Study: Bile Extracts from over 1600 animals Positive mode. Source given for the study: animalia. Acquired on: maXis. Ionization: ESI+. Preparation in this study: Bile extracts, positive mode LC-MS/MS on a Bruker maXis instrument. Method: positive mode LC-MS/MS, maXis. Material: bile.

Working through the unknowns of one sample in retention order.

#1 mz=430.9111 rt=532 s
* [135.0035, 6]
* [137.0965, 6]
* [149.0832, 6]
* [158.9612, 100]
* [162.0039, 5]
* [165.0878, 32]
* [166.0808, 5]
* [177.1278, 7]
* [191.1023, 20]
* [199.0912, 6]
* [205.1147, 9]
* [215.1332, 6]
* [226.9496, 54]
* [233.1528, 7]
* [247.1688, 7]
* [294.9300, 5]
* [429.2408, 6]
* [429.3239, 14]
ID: Reads as inorganic or metal-containing ion. (p = 0.80)

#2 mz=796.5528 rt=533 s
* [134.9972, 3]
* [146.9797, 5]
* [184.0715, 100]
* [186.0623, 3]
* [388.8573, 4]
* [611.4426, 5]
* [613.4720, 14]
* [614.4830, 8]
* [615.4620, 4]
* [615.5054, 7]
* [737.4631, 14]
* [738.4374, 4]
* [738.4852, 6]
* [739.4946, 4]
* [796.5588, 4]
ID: Tentative composition C42H80NNaO9P+. This scan alone may not settle the call. (p = 0.69).
Assigned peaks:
737.4631 C39H71NaO9P+
739.4946 C39H73NaO9P+

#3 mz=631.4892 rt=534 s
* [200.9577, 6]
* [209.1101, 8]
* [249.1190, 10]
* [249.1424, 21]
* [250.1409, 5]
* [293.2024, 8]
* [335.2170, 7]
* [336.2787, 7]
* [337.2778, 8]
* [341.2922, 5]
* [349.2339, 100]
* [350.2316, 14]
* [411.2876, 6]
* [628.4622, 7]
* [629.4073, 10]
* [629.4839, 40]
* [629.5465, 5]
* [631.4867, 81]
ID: Likely formula C37H68O6 ([M+Na]+, ion C37H68NaO6+). Likely class: Glycerolipids. This scan alone may not settle the call. (p = 0.88).
Assigned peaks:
335.2170 C18H32NaO4+
631.4867 C37H68NaO6+ precursor

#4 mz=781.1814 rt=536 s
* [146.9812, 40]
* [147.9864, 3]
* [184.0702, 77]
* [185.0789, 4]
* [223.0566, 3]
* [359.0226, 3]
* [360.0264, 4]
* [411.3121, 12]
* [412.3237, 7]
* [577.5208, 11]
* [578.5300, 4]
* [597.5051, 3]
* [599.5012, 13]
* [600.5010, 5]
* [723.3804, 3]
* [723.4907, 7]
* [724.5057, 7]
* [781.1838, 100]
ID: Reads as siloxane background ion. This scan alone may not settle the call. (p = 0.90)

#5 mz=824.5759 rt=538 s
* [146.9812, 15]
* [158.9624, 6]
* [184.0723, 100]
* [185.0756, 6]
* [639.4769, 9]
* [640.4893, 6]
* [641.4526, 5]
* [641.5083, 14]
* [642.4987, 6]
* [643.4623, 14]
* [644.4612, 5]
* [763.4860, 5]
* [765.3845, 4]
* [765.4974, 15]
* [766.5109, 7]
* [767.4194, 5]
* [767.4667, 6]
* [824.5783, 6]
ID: Likely formula C46H82NO9P ([M+H]+, ion C46H83NO9P+). (p = 0.84).
Assigned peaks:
641.4526 C36H66O7P+
644.4612 C35H67NO7P+
765.4974 C43H74O9P+
824.5783 C46H83NO9P+ precursor

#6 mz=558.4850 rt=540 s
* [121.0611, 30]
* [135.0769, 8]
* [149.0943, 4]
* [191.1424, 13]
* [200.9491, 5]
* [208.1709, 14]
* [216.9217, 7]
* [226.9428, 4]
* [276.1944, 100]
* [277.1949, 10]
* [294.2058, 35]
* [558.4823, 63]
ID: Tentatively the lipid Cer 36:5;O2 (C36H63NO3, [M+H]+). This scan alone may not settle the call. (p = 0.54).
Assigned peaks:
191.1424 C13H19O+
208.1709 C13H22NO+
276.1944 C17H26NO2+
294.2058 C17H28NO3+
558.4823 C36H64NO3+ precursor

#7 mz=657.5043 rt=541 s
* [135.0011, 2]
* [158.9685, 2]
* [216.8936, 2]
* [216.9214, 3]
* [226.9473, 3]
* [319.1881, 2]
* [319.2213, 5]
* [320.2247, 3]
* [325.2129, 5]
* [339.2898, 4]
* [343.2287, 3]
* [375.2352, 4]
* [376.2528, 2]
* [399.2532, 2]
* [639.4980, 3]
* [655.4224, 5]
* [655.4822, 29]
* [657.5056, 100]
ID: Tentative composition C39H70NaO6+. This scan alone may not settle the call.

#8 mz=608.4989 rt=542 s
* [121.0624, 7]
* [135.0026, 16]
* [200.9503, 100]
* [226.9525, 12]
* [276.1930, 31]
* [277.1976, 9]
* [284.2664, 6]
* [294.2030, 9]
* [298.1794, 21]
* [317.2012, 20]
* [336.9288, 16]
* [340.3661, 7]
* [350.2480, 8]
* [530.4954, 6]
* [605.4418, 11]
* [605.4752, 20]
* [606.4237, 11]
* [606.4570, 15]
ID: Reads as inorganic or metal-containing ion. This scan alone may not settle the call. (p = 0.75)

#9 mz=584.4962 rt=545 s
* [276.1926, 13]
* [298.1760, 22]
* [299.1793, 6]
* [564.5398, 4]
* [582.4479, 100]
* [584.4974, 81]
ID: Tentative composition C38H66NO3+. This scan alone may not settle the call.

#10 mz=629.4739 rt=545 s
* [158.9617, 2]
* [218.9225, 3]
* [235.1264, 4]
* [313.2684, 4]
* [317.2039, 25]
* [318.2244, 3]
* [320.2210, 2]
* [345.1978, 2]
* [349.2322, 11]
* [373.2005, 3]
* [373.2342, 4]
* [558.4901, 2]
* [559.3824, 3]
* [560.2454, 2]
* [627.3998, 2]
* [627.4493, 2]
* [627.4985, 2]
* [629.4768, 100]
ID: Ion formula C37H66NaO6+; adduct and structure open. This scan alone may not settle the call.

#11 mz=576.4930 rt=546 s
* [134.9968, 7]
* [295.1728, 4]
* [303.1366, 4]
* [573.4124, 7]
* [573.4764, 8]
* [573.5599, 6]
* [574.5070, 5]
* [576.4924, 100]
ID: Ion formula C34H67NNaO4+; adduct and structure open. This ion alone may not settle the call.

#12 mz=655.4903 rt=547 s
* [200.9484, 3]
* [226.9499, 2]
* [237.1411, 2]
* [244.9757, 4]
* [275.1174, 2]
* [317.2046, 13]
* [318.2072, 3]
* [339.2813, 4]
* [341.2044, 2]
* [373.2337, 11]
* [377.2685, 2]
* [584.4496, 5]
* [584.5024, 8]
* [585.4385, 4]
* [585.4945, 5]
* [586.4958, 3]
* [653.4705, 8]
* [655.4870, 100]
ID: Tentative composition C39H68NaO6+. This ion alone may not settle the call.

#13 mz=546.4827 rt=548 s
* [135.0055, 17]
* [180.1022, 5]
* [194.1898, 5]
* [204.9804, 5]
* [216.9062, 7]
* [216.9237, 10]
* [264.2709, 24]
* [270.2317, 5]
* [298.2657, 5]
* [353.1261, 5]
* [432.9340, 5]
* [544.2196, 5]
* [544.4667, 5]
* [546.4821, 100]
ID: Tentatively the lipid Cer 33:1;O2 (C33H65NO3, [M+Na]+). This scan alone may not settle the call. (p = 0.66).
Assigned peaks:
264.2709 C18H34N+
546.4821 C33H65NNaO3+ precursor

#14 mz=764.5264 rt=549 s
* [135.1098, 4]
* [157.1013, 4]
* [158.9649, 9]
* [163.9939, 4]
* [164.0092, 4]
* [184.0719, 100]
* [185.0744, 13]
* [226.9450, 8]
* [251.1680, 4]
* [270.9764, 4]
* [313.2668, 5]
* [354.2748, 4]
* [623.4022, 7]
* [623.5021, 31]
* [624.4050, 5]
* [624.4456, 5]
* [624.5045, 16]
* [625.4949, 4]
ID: Tentative composition C43H75NO8P+. Likely class: Glycerophospholipids. (p = 0.76).
Assigned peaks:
623.4022 C35H60O7P+
623.5021 C41H67O4+
624.4050 C34H59NO7P+
625.4949 C37H70O5P+

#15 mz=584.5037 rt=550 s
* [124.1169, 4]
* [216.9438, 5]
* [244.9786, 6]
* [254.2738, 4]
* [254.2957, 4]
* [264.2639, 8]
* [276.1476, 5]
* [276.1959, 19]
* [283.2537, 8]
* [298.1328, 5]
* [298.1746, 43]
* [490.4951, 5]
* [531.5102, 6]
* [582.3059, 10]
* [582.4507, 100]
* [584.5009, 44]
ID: Tentative composition C38H66NO3+. This scan alone may not settle the call.

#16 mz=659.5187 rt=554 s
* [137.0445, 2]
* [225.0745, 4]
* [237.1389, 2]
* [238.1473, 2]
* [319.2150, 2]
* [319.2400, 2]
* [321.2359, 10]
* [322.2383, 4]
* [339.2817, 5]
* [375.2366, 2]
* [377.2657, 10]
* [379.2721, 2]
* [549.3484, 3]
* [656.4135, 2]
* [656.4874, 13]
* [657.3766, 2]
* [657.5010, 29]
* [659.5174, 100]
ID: Ion formula C39H72NaO6+; adduct and structure open. This scan alone may not settle the call.

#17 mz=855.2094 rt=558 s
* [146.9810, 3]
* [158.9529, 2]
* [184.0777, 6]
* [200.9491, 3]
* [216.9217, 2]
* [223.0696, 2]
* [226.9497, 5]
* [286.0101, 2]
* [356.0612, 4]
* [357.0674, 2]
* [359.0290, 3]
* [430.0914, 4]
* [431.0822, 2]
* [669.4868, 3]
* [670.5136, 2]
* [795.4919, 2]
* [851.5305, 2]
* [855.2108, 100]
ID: Tentative composition C42H40NaO18+. This scan alone may not settle the call.

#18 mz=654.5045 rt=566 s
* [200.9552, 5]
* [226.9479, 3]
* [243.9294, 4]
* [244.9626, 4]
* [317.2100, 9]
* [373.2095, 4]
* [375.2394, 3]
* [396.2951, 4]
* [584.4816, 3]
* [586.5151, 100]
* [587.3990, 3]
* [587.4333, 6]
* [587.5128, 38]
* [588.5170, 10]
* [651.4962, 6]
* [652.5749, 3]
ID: Reads as inorganic or metal-containing ion. (p = 0.80)

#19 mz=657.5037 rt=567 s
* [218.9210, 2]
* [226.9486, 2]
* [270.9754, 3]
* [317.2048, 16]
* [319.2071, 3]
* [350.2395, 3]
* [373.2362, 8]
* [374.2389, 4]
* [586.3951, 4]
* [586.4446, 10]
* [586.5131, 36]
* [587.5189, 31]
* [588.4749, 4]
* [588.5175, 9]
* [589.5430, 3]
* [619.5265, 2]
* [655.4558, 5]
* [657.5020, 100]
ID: Tentative composition C39H70NaO6+. This scan alone may not settle the call.

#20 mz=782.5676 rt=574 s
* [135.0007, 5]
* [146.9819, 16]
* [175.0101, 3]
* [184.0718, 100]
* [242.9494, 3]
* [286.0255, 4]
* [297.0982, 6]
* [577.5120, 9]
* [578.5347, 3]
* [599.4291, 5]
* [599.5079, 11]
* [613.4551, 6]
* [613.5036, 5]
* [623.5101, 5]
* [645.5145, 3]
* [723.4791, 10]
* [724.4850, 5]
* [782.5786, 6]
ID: Tentatively the lipid PC 36:4 (C44H80NO8P, [M+H]+). (p = 0.59).
Assigned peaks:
599.5079 C39H67O4+
613.4551 C35H66O6P+
724.4850 C40H71NO8P+

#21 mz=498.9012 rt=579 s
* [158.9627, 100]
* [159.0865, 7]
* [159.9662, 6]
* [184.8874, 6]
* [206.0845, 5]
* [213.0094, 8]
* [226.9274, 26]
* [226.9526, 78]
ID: Reads as inorganic or metal-containing ion. (p = 0.80)

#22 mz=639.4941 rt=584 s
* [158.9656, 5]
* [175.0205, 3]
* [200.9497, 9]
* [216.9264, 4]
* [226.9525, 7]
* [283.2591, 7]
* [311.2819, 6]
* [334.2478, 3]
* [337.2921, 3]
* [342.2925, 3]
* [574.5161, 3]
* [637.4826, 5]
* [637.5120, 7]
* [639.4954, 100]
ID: Tentative composition C41H67O5+. This scan alone may not settle the call.

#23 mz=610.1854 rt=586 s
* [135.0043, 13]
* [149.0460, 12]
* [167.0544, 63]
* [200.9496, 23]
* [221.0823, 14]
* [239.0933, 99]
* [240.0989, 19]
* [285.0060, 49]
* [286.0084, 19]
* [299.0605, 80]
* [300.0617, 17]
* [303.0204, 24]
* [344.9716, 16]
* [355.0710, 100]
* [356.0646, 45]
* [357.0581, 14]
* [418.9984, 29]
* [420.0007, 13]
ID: Reads as siloxane background ion. (p = 0.95)

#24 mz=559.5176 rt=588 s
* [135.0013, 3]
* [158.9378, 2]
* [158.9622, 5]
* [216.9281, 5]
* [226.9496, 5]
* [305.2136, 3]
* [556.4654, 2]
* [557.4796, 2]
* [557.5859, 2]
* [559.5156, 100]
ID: Reads as inorganic or metal-containing ion. This scan alone may not settle the call. (p = 0.77)

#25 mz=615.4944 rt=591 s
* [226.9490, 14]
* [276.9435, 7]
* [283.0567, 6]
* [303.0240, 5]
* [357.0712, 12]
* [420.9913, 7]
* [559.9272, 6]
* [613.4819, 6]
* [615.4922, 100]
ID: Tentative composition C39H67O5+. This scan alone may not settle the call.
